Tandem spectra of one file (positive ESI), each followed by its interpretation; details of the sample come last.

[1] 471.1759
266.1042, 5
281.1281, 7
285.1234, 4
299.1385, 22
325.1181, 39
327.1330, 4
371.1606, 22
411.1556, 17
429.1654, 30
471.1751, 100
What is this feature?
Neutral losses: C2H2O to 429.1654, C2H4O2 to 411.1556, C6H10O4 to 325.1181. Tentative formulas, best first: C24H27N2O8+ 0.46. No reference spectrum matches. Eluted at 20 s.

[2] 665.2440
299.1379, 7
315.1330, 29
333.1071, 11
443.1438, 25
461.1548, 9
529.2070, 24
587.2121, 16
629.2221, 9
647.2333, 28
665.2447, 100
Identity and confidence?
Neutral losses: H2O to 647.2333, 2 H2O to 629.2221. Tentative formulas, best first: C33H37N4O11+ 0.15. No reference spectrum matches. Eluted at 22 s.

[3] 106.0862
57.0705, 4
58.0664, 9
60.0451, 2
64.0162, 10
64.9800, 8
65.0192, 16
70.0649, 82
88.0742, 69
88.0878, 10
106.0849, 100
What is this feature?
Neutral losses: 2 H2O to 70.0649. No confident formula. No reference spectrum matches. Eluted at 22 s.

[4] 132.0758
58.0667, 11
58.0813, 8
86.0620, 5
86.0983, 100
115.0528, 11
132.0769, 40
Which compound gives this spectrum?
Tentative composition C4H10N3O2+. This scan alone may not settle the call. Eluted at 22 s.

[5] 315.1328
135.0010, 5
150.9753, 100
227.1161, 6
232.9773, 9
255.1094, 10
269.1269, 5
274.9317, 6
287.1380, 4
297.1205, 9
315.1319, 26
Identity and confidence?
Tentative composition C17H19N2O4+. This scan alone may not settle the call. Much of the strong signal is not assigned to this ion. Eluted at 23 s.

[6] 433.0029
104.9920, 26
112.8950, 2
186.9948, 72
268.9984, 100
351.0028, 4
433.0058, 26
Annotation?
Reads as salt cluster ion (C10H15O10Na6+). Eluted at 23 s.

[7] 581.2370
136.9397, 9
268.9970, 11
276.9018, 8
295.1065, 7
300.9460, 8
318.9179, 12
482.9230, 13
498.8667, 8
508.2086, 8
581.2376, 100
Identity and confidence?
Tentative composition C33H33N4O6+. This scan alone may not settle the call. Eluted at 23 s.

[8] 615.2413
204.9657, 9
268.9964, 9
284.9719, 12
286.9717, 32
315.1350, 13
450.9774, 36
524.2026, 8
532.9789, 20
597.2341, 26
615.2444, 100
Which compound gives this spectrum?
Ion C33H35N4O8+, likely [M+H]+ of C33H34N4O8; structure open. Eluted at 24 s.

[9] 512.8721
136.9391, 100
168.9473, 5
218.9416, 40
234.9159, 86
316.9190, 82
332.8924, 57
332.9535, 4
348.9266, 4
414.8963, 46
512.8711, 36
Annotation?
Likely inorganic or metal-containing ion. Eluted at 26 s.

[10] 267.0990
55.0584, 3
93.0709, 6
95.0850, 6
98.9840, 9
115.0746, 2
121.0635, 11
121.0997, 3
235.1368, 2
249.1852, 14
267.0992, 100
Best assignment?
Small ions: 95.0850 C7H11+, 93.0709 C7H9+. No confident formula. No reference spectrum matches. Eluted at 28 s.

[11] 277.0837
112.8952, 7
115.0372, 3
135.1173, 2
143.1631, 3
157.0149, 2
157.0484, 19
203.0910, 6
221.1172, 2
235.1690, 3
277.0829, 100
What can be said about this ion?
Small ions: 135.1173 C10H15+. No confident formula. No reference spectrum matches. Eluted at 28 s.

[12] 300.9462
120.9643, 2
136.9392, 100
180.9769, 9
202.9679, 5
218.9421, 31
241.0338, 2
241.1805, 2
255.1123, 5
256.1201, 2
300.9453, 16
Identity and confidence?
Likely inorganic or metal-containing ion. Eluted at 28 s.

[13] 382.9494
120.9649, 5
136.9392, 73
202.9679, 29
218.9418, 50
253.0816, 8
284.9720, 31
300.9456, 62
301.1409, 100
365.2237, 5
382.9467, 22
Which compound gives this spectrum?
Likely inorganic or metal-containing ion. Eluted at 29 s.

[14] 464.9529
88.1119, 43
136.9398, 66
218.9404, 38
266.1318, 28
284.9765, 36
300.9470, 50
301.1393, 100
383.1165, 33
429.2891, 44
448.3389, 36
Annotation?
Likely inorganic or metal-containing ion. This scan alone may not settle the call. Eluted at 29 s.

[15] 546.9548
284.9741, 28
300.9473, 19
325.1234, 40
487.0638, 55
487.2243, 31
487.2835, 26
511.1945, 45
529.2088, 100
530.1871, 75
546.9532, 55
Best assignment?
Likely inorganic or metal-containing ion. This scan alone may not settle the call. Eluted at 30 s.

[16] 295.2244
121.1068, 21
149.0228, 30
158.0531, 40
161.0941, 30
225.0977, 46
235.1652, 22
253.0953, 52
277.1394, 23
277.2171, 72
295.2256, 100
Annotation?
Ion formula C18H31O3+; adduct and structure open. This scan alone may not settle the call. Eluted at 30 s.

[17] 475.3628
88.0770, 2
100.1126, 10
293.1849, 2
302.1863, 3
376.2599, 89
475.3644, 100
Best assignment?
Small ions: 100.1126 C6H14N+. Tentative formulas, best first: C27H47N4O3+ 0.09. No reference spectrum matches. Eluted at 34 s.

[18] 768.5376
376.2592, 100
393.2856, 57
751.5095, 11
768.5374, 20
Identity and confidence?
[2M+NH4]+ of C21H33N3O3; best candidate, uncertain: CC(C)(C)C(=O)Nc1cc(NC(=O)C(C)(C)C)cc(NC(=O)C(C)(C)C)c1. Class: Benzene and substituted derivatives. This ion alone may not settle the call. Eluted at 35 s.
Peak assignments: 768.5374 C42H70N7O6+ (precursor); 751.5095 C42H67N6O6+ (NH3 lost); 393.2856 C21H37N4O3+; 376.2592 C21H34N3O3+

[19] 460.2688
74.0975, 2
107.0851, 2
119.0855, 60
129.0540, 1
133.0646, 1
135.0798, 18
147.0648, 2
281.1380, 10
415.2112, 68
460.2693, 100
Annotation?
Tentative composition C26H38NO6+. Eluted at 38 s.
Peak assignments: 460.2693 C26H38NO6+ (precursor); 415.2112 C24H31O6+ (C2H7N lost); 281.1380 C15H21O5+; 135.0798 C9H11O+; 119.0855 C9H11+

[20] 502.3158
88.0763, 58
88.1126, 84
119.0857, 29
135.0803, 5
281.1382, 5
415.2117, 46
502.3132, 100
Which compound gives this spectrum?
Tentative formulas, best first: C29H44NO6+ 0.65. If C29H44NO6+: fragments: 415.2117 C24H31O6+, 281.1382 C15H21O5+, 135.0803 C9H11O+, 119.0857 C9H11+. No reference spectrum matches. Eluted at 39 s.

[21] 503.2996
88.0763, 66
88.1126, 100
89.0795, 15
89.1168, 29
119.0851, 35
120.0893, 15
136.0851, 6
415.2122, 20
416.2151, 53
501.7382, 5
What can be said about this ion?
Small ions: 119.0851 C9H11+, 88.1126 C5H14N+, 88.0763 C4H10NO+. No confident formula. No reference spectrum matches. Eluted at 39 s.

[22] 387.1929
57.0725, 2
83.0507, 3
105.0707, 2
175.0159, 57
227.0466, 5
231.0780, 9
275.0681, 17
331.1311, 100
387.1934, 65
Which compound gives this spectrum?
Tentative composition C19H32O6P+. Eluted at 42 s.
Peak assignments: 387.1934 C19H32O6P+ (precursor); 331.1311 C15H24O6P+ (C4H8 lost); 275.0681 C11H16O6P+; 231.0780 C10H16O4P+; 227.0466 C10H12O4P+; 175.0159 C6H8O4P+

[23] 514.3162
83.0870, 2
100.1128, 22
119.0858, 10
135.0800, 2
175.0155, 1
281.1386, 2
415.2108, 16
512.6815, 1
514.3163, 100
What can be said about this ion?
Tentative formulas, best first: C30H44NO6+ 0.52. If C30H44NO6+: peaks explained: 415.2108 C24H31O6+, 281.1386 C15H21O5+, 135.0800 C9H11O+, 119.0858 C9H11+, 100.1128 C6H14N+. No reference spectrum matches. Eluted at 42 s.

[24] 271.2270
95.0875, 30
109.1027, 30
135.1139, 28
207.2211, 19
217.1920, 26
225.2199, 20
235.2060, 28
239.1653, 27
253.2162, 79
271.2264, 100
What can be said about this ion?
Ion formula C16H31O3+; adduct and structure open. Eluted at 43 s.

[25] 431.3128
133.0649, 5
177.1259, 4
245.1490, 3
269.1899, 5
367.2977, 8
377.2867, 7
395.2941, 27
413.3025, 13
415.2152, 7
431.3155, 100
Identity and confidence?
[M+H]+ of C27H42O4; best candidate, uncertain: CC(CCCC(C)C1CCC2C3C(O)CC4=CC(=O)CCC4(C)C3CCC12C)C(=O)O. This scan alone may not settle the call. Eluted at 43 s.
Structure candidates for C27H42O4 [M+H]+, most likely first: 0.56 CC(CCCC(C)C1CCC2C3C(O)CC4=CC(=O)CCC4(C)C3CCC12C)C(=O)O; 0.44 none of these
Peak assignments: 431.3155 C27H43O4+ (precursor); 413.3025 C27H41O3+ (H2O lost); 395.2941 C27H39O2+ (2 H2O lost); 367.2977 C26H39O+ (CH2O2 + H2O lost); 269.1899 C19H25O+; 133.0649 C9H9O+

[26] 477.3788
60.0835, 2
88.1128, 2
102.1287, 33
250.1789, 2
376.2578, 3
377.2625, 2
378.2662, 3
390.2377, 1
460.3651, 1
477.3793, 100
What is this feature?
Small ions: 102.1287 C6H16N+, 88.1128 C5H14N+. Tentative formulas, best first: C27H49N4O3+ 0.11. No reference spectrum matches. Eluted at 44 s.

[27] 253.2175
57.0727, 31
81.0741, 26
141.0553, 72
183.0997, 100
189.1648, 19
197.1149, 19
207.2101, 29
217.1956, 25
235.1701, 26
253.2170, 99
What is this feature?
Neutral losses: 2 H2O to 217.1956. No confident formula. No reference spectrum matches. Eluted at 46 s.

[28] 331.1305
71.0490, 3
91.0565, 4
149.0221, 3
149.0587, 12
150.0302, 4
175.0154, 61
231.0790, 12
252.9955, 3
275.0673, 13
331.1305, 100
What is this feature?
Neutral losses: C4H8 to 275.0673. Tentative formulas, best first: C15H24O6P+ 0.50; C20H20NaO3+ 0.10. Top candidate: [M+H]+ of C15H23O6P. If C15H24O6P+: fragment formulas: 275.0673 C11H16O6P+, 231.0790 C10H16O4P+, 175.0154 C6H8O4P+, 149.0587 C9H9O2+, 149.0221 C8H5O3+, 71.0490 C4H7O+. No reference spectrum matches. Eluted at 46 s.

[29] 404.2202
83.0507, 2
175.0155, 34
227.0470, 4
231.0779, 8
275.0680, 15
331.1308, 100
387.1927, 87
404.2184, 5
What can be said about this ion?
Likely metal adduct ion. Eluted at 47 s.

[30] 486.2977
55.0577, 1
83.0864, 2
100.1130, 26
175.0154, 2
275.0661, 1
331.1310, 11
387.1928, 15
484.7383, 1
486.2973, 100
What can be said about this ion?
Small ions: 100.1130 C6H14N+, 83.0864 C6H11+. Tentative formulas, best first: C25H45NO6P+ 0.48. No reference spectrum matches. Eluted at 47 s.

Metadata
Sample origin: Homo sapiens
Preparation in this study: Serum lipid extraction.
Study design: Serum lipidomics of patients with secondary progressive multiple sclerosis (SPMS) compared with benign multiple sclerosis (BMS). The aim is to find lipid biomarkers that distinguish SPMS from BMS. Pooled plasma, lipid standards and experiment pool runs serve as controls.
Method: LC-QTOF positive mode
Material: serum
Clinical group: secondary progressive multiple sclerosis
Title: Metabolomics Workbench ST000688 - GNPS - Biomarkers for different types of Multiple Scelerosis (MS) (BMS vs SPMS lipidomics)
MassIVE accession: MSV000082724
